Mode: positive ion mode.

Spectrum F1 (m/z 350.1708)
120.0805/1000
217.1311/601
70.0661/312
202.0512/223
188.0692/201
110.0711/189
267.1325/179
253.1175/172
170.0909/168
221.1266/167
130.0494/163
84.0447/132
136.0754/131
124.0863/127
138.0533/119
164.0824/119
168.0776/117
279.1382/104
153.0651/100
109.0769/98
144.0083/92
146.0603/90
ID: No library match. No confident formula. Small ions: 130.0494 C5H8NO3+, 120.0805 C8H10N+, 84.0447 C4H6NO+, 70.0661 C4H8N+. Possible markers: 120.0805 (phenylalanine immonium), 70.0661 (proline immonium). Observed at 0.8 min.

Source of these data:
Source given for the study: food metagenome
Acquired on: maXis
Run details: method: C18 RP-UHPLC, positive polarity, Bruker maXis Impact; extract: ethanol; material: spiced, cooked chicken in chicken biryani
Title: GFOP - Food - Plate5 meat
MassIVE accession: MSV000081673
